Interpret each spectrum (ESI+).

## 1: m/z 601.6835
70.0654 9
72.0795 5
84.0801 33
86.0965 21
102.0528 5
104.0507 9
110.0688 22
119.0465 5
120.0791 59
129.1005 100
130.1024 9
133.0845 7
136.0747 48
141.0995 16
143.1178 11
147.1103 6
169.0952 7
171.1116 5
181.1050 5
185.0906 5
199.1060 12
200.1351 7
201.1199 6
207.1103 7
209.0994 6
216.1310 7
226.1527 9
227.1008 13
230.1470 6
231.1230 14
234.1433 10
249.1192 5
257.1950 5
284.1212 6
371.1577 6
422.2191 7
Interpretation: Low-mass fragments fit 169.0952 C8H13N2O2+, 120.0791 C8H10N+, 84.0801 C5H10N+, 72.0795 C4H10N+. No confident formula. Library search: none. Retention 262 s.

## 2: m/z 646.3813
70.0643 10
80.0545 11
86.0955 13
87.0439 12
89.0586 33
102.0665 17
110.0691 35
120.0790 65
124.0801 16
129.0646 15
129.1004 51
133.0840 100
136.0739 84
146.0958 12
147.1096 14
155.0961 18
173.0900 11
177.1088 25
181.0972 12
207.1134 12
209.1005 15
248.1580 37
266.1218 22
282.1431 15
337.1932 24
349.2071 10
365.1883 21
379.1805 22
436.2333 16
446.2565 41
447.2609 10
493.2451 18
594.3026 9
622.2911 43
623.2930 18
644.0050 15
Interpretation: Low-mass fragments fit 173.0900 C7H13N2O3+, 136.0739 C8H10NO+, 129.0646 C5H9N2O2+, 120.0790 C8H10N+, 89.0586 C4H9O2+, 86.0955 C5H12N+, 70.0643 C4H8N+. No confident formula. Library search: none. Retention 244 s.

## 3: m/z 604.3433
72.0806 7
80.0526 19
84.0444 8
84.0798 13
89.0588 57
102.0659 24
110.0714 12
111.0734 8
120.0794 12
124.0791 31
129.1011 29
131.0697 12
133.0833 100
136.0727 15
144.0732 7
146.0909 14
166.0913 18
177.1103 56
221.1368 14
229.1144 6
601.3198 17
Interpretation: Low-mass fragments fit 120.0794 C8H10N+, 89.0588 C4H9O2+, 84.0798 C5H10N+. No confident formula. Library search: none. Retention 240 s.

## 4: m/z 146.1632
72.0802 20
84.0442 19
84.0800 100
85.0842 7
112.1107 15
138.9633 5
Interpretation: The ion is C7H20N3+. Much of the strong signal is not assigned to this ion. Retention 14 s.

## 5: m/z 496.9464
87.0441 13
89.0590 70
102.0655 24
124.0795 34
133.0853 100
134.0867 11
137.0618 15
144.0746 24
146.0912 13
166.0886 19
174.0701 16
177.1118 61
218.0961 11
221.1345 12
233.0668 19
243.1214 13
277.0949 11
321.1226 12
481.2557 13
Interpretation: Low-mass fragments fit 102.0655 C3H8N3O+, 89.0590 C4H9O2+. No confident formula. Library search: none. Retention 250 s.

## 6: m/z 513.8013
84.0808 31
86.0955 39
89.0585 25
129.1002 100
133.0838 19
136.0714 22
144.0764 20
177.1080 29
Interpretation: Low-mass fragments fit 89.0585 C4H9O2+, 86.0955 C5H12N+. No confident formula. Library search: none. Retention 231 s.

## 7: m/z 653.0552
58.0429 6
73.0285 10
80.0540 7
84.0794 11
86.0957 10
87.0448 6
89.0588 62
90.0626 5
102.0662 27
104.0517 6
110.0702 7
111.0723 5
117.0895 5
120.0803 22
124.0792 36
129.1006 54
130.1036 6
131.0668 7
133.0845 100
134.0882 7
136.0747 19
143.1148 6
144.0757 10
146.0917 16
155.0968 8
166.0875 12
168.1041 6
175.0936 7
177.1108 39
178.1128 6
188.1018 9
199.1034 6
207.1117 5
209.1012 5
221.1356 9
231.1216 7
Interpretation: Low-mass fragments fit 136.0747 C8H10NO+, 117.0895 C6H13O2+, 110.0702 C5H8N3+, 89.0588 C4H9O2+, 86.0957 C5H12N+, 84.0794 C5H10N+. No confident formula. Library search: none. Retention 265 s.

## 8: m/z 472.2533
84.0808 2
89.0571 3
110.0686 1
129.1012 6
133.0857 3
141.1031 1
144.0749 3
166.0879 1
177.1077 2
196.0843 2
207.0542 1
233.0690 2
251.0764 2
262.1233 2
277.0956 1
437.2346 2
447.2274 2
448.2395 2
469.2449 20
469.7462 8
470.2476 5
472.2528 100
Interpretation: Low-mass fragments fit 144.0749 C5H10N3O2+. No confident formula. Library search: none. Retention 224 s.

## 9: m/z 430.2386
99.0421 4 = C5H7O2+
102.0912 6 = C5H12NO+
115.0372 14 = C5H7O3+ (piece *C(=O)CCC(=O)OC)
123.1160 33 = C9H15+
159.0647 25
160.0641 4
216.1209 100 = C10H18NO4+
217.1232 16
242.1393 5
430.2367 11 = C21H36NO8+ (precursor)
Interpretation: [M+H]+ of C21H35NO8, probably COC(=O)CCC(=O)OCCN1C(C)(C)CC(OC(=O)CCC(=O)OC)CC1(C)C. (p = 0.78). Retention 203 s.
Ranked candidates for C21H35NO8 [M+H]+: COC(=O)CCC(=O)OCCN1C(C)(C)CC(OC(=O)CCC(=O)OC)CC1(C)C 0.78 | none of these 0.22

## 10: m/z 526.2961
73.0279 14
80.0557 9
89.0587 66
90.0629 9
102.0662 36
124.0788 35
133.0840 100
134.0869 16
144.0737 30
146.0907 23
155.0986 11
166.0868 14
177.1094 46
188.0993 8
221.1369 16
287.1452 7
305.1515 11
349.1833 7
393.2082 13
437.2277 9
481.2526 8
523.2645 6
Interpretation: Low-mass fragments fit 89.0587 C4H9O2+, 73.0279 C3H5O2+. No confident formula. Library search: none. Retention 254 s.

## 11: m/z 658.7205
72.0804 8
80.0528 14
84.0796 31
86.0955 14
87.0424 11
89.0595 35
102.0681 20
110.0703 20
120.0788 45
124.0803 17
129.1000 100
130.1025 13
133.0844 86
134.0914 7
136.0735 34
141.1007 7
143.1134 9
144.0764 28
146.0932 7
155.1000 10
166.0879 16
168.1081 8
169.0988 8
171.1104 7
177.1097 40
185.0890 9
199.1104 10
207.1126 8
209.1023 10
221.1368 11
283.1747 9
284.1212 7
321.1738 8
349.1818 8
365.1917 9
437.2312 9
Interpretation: Low-mass fragments fit 171.1104 C8H15N2O2+, 169.0988 C13H13+, 141.1007 C7H13N2O+, 110.0703 C5H8N3+, 86.0955 C5H12N+, 84.0796 C5H10N+, 72.0804 C4H10N+. No confident formula. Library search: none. Retention 265 s.

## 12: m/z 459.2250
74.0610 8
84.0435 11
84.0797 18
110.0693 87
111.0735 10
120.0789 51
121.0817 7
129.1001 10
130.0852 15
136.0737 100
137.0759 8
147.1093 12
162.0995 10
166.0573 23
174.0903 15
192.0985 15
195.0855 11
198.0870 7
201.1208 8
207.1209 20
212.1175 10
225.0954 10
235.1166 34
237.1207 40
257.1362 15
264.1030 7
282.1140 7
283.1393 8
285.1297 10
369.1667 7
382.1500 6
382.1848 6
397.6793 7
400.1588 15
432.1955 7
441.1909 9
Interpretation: Low-mass fragments fit 130.0852 C6H12NO2+, 84.0797 C5H10N+, 84.0435 C4H6NO+. No confident formula. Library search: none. Retention 199 s.

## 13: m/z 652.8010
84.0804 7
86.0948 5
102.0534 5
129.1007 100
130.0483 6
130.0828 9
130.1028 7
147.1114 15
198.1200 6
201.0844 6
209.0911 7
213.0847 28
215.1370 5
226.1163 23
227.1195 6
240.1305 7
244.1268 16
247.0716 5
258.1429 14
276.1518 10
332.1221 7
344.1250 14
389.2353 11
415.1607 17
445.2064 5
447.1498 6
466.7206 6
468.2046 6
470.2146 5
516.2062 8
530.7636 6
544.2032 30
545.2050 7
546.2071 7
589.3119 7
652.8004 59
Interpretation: Low-mass fragments fit 147.1114 C6H15N2O2+, 130.0483 C5H8NO3+, 102.0534 C4H8NO2+, 84.0804 C5H10N+. No confident formula. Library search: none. Retention 170 s.

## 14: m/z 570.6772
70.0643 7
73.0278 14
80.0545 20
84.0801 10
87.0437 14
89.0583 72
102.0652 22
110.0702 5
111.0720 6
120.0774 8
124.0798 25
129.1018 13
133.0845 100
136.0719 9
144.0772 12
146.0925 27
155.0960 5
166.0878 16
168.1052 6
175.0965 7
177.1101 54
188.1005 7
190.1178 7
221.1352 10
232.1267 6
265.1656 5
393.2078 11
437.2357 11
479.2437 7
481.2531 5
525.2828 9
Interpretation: Low-mass fragments fit 110.0702 C5H8N3+, 102.0652 C3H8N3O+, 89.0583 C4H9O2+, 84.0801 C5H10N+, 73.0278 C3H5O2+, 70.0643 C4H8N+. No confident formula. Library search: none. Retention 259 s.

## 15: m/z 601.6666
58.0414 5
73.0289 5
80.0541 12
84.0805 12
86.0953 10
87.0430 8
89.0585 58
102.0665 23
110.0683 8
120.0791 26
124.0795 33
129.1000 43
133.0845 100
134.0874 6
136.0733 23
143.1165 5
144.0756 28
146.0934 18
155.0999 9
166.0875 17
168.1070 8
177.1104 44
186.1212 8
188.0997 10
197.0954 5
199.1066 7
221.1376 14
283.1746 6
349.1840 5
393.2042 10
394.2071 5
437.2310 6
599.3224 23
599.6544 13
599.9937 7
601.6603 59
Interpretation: Low-mass fragments fit 144.0756 C5H10N3O2+, 120.0791 C8H10N+, 89.0585 C4H9O2+, 87.0430 C4H7O2+, 86.0953 C5H12N+. No confident formula. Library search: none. Retention 261 s.

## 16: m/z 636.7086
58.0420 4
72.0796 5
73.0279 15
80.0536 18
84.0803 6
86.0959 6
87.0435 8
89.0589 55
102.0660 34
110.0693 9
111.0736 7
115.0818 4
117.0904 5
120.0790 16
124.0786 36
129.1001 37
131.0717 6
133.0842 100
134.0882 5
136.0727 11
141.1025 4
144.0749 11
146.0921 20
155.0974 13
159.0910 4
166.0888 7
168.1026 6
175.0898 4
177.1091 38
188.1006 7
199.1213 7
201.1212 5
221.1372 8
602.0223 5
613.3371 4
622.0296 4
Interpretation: Low-mass fragments fit 144.0749 C5H10N3O2+, 120.0790 C8H10N+, 89.0589 C4H9O2+, 87.0435 C4H7O2+, 86.0959 C5H12N+, 84.0803 C5H10N+, 73.0279 C3H5O2+, 72.0796 C4H10N+. No confident formula. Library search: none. Retention 264 s.

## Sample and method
Source: Homo sapiens
Instrument: impact
Sample metadata: clinical group: inflammatory bowel disease; material: intestinal biopsy
